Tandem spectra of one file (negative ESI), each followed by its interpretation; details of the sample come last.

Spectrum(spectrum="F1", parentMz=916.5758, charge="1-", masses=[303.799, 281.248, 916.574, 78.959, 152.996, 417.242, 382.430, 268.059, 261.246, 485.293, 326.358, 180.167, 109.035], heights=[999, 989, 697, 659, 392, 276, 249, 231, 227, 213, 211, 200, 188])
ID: Tentative composition C51H83NO11P-. This ion alone may not settle the call. Retention time: 12.0 min. CE 40.
Annotated peaks: 916.574 C51H83NO11P- (precursor) | 485.293 C29H41O6- | 417.242 C21H38O6P- | 281.248 C18H33O2- | 268.059 C8H15NO7P- | 261.246 C18H31N-• | 152.996 C3H6O5P- | 78.959 O3P-

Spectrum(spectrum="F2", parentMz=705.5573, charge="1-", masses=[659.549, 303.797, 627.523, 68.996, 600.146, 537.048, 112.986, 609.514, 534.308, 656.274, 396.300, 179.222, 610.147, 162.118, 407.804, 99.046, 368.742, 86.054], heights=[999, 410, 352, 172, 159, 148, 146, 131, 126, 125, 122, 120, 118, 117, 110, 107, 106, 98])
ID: Neutral losses: CH2O2 to 659.549. Retention time: 12.0 min. CE 40.

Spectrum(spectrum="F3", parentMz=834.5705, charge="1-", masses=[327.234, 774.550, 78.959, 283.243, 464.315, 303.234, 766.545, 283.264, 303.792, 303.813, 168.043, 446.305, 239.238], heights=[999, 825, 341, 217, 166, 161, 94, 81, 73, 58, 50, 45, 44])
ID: Probably PC O-38:7, C46H80NO7P, as [M+HCOO]-. Retention time: 11.9 min. CE 40.
Annotated peaks: 464.315 C23H47NO6P- | 327.234 C22H31O2- | 303.234 C20H31O2- | 283.264 C18H35O2- | 283.243 C21H31- | 239.238 C16H31O- | 168.043 C4H11NO4P- | 78.959 O3P-

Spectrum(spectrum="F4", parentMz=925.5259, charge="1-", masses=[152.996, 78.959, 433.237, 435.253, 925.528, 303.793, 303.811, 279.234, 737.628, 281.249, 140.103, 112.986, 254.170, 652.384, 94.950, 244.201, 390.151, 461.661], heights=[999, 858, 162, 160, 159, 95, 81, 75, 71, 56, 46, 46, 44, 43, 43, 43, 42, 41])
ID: C45H83O15P2-; most likely C45H84O15P2 as [M-H]-. No structure assigned. Class: Glycerophospholipids. Retention time: 11.8 min. CE 40.
Annotated peaks: 925.528 C45H83O15P2- (precursor) | 281.249 C18H33O2- | 279.234 C18H31O2- | 152.996 C3H6O5P- | 78.959 O3P-
Candidates for C45H84O15P2 [M-H]-, with the chance of each: CCCCCC=CCC=CCCCCCCCC(=O)OCC(O)COP(=O)(O)OCC(O)COP(=O)(O)OCC(O)COC(=O)CCCCCCCCCC=CCCCCCC (0.30) | CCCCCC=CCC=CCCCCCCCCCC(=O)OCC(O)COP(=O)(O)OCC(O)COP(=O)(O)OCC(O)COC(=O)CCCCCCCC=CCCCCCC (0.05) | not listed (0.65)

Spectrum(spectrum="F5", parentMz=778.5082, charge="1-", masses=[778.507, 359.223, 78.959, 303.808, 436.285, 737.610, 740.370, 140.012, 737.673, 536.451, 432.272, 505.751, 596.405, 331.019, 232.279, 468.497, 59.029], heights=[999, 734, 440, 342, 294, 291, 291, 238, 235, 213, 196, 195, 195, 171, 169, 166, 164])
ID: Tentative composition C43H73NO9P-. Retention time: 11.7 min. CE 40.
Annotated peaks: 778.507 C43H73NO9P- (precursor) | 432.272 C18H43NO8P- | 359.223 C22H31O4- | 140.012 C2H7NO4P- | 78.959 O3P-

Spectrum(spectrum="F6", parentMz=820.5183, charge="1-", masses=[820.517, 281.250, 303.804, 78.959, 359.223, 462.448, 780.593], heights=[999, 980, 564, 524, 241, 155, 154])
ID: Tentatively the lipid PE 40:7;O2 (C45H76NO10P, [M-H]-). Retention time: 11.6 min. CE 40.
Annotated peaks: 820.517 C45H75NO10P- (precursor) | 281.250 C18H33O2- | 78.959 O3P-

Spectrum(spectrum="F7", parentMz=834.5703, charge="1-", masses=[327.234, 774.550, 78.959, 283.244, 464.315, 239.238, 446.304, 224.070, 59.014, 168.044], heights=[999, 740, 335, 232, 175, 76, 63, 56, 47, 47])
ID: Probably PC O-38:7, C46H80NO7P, as [M+HCOO]-. Retention time: 11.9 min. CE 40.
Annotated peaks: 464.315 C23H47NO6P- | 446.304 C23H45NO5P- | 327.234 C22H31O2- | 283.244 C21H31- | 239.238 C16H31O- | 224.070 C7H15NO5P- | 168.044 C4H11NO4P- | 78.959 O3P- | 59.014 C2H3O2-

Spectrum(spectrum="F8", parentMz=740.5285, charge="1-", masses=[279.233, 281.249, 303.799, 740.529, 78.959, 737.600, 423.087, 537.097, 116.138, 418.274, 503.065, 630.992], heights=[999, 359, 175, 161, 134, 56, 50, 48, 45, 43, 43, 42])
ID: Formula candidates: C41H75NO8P- (score 0.91, explains 49%). Top candidate: [M-H]- of C41H76NO8P. If C41H75NO8P-: peaks explained: 418.274 C21H41NO5P-, 281.249 C18H33O2-, 279.233 C18H31O2-, 78.959 O3P-. Retention time: 11.9 min. CE 40.

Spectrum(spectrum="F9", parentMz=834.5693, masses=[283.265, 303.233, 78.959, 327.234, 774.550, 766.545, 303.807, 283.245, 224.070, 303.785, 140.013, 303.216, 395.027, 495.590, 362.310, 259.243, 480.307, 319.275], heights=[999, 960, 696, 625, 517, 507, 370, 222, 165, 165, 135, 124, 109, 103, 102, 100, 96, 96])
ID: Probably PC O-38:7, C46H80NO7P, as [M+HCOO]-. This scan alone may not settle the call. The spectrum may be mixed. Retention time: 11.8 min. CE 40.
Annotated peaks: 327.234 C22H31O2- | 303.233 C20H31O2- | 283.265 C18H35O2- | 259.243 C19H31- | 224.070 C7H15NO5P- | 140.013 C2H7NO4P- | 78.959 O3P-

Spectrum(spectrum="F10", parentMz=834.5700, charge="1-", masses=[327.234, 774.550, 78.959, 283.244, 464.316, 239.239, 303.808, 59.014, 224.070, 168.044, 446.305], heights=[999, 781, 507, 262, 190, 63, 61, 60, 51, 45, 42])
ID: Probably PC O-38:7, C46H80NO7P, as [M+HCOO]-. Retention time: 12.0 min. CE 40.
Annotated peaks: 327.234 C22H31O2- | 283.244 C21H31- | 239.239 C16H31O- | 224.070 C7H15NO5P- | 168.044 C4H11NO4P- | 78.959 O3P- | 59.014 C2H3O2-

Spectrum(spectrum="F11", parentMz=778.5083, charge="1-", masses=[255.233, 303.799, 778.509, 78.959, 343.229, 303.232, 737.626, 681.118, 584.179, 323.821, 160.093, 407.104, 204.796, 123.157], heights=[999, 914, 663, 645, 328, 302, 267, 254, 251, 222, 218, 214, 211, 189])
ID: C43H73NO9P-; most likely C43H74NO9P as [M-H]-. No structure assigned. Retention time: 12.0 min. CE 40.

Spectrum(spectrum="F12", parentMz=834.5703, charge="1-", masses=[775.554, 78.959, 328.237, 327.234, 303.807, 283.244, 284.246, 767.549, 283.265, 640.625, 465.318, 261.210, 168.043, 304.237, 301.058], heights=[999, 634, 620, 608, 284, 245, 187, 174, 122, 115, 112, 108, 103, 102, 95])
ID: Tentative composition C47H81NO9P-. Retention time: 11.8 min. CE 40.
Annotated peaks: 775.554 C45H78NO7P-• | 327.234 C22H31O2- | 283.265 C18H35O2- | 283.244 C21H31- | 261.210 C17H27NO-• | 168.043 C4H11NO4P- | 78.959 O3P-

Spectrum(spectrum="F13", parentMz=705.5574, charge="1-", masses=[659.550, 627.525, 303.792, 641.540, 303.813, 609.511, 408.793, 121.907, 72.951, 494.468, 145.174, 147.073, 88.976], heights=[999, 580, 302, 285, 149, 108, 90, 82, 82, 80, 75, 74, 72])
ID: Neutral losses: CH2O2 to 659.550, CH2O2 + H2O to 641.540. Retention time: 11.7 min. CE 40.

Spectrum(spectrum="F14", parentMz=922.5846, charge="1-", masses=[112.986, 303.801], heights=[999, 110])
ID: Tentative composition C48H86NNaO12P-. This ion alone may not settle the call. Retention time: 11.8 min. CE 40.
Annotated peaks: 112.986 C2H2NaO4-

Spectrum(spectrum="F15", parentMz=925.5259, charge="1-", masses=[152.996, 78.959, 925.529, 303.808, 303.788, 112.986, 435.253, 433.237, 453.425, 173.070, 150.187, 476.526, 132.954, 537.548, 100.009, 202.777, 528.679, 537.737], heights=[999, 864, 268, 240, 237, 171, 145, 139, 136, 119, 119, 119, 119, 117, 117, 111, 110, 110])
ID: C45H83O15P2-; most likely C44H82O13P2 as [M+HCOO]-. No structure assigned. Class: Glycerophospholipids. Retention time: 11.9 min. CE 40.
Annotated peaks: 925.529 C45H83O15P2- (precursor) | 433.237 C21H38O7P- | 152.996 C3H6O5P- | 78.959 O3P-
Candidates for C44H82O13P2 [M+HCOO]-, with the chance of each: CCCCCC=CCC=CCC=CCCCCCCC(=O)OC(COC(=O)CCCCCCCCCCCCCCCCC)COP(=O)(O)OCC(O)COP(=O)(O)O (0.07) | PGP(18:0/20:3(5Z,8Z,11Z)), CCCCCCCCC=CCC=CCC=CCCCC(=O)OC(COC(=O)CCCCCCCCCCCCCCCCC)COP(=O)(O)OCC(O)COP(=O)(O)O (0.06) | not listed (0.87)

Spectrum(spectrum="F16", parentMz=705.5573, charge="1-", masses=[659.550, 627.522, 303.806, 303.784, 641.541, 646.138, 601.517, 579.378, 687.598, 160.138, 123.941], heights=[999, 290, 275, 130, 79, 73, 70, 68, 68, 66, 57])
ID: Neutral losses: CH2O2 to 659.550. Formula candidates: C40H73N4O6- (score 0.14, explains 49%). Retention time: 11.7 min. CE 40.

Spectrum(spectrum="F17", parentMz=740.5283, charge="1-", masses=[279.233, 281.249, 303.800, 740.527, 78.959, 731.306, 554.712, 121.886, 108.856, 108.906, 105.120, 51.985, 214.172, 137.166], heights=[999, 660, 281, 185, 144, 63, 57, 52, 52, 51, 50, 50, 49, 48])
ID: Formula candidates: C41H75NO8P- (score 0.78, explains 46%). Top candidate: [M-H]- of C41H76NO8P. If C41H75NO8P-: peaks explained: 281.249 C18H33O2-, 279.233 C18H31O2-, 78.959 O3P-. Retention time: 11.7 min. CE 40.

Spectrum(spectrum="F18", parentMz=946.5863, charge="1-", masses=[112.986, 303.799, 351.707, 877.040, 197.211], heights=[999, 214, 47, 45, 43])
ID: Tentative composition C50H86NNaO12P-. This ion alone may not settle the call. Retention time: 11.6 min. CE 40.
Annotated peaks: 112.986 C2H2NaO4-

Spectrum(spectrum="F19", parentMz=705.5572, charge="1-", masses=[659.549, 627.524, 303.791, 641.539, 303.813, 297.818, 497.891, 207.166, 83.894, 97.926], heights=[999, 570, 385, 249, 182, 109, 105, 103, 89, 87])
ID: Neutral losses: CH2O2 to 659.549, CH2O2 + H2O to 641.539. Retention time: 12.1 min. CE 40.

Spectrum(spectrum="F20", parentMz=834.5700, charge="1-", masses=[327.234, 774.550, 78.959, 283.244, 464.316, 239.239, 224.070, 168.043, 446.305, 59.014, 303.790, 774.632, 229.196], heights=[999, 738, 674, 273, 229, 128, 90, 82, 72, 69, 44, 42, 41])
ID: Probably PC O-38:7, C46H80NO7P, as [M+HCOO]-. Retention time: 12.1 min. CE 40.
Annotated peaks: 327.234 C22H31O2- | 283.244 C21H31- | 239.239 C16H31O- | 229.196 C17H25- | 224.070 C7H15NO5P- | 168.043 C4H11NO4P- | 78.959 O3P- | 59.014 C2H3O2-

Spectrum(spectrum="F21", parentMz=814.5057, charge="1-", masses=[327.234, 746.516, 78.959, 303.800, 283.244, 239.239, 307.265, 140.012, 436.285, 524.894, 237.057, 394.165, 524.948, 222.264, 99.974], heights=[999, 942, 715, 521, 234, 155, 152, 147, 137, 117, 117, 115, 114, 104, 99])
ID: Tentative composition C46H73NO9P-. This scan alone may not settle the call. Retention time: 12.1 min. CE 40.
Annotated peaks: 327.234 C22H31O2- | 307.265 C20H35O2- | 283.244 C21H31- | 239.239 C16H31O- | 237.057 C15H9O3- | 140.012 C2H7NO4P- | 78.959 O3P-

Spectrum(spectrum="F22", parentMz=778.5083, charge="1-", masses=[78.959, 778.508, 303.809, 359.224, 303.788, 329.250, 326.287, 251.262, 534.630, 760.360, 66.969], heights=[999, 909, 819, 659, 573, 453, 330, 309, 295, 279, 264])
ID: C43H73NO9P-; most likely C43H74NO9P as [M-H]-. No structure assigned. Class: Glycerophospholipids. This scan alone may not settle the call. Retention time: 11.6 min. CE 40.
Annotated peaks: 778.508 C43H73NO9P- (precursor) | 359.224 C22H31O4- | 329.250 C22H33O2- | 326.287 C23H36N- | 78.959 O3P-

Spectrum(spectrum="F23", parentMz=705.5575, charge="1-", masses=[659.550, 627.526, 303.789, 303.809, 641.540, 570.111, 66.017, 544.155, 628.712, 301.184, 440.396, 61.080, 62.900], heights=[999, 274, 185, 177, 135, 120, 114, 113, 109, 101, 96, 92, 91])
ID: Neutral losses: CH2O2 to 659.550, CH2O2 + H2O to 641.540. Retention time: 11.9 min. CE 40.

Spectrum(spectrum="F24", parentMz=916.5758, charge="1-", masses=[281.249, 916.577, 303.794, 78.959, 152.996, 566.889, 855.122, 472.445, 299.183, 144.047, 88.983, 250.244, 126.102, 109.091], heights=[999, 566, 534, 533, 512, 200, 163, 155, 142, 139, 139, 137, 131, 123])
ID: Tentative composition C51H83NO11P-. This ion alone may not settle the call. Retention time: 11.9 min. CE 40.
Annotated peaks: 916.577 C51H83NO11P- (precursor) | 281.249 C18H33O2- | 152.996 C3H6O5P- | 144.047 C9H6NO- | 78.959 O3P-

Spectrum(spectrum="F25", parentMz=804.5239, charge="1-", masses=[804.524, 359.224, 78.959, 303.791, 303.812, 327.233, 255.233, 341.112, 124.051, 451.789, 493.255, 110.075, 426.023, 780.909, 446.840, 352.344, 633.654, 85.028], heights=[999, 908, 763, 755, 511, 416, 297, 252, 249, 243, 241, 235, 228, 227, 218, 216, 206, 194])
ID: Tentative composition C45H75NO9P-. This ion alone may not settle the call. Retention time: 11.9 min. CE 40.

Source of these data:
Sample origin: Homo sapiens
Acquired on: Thermo Q Exactive HF-X Orbitrap
Method: reversed phase C18, negative mode
Treatment: untreated control
Material: monocytes (cultured cells)
Sample metadata: chromatography: Reversed phase; ACQUITY UPLC BEH C18 (100 x 2.1mm,1.7um); sample source: Cultured cells
Dataset: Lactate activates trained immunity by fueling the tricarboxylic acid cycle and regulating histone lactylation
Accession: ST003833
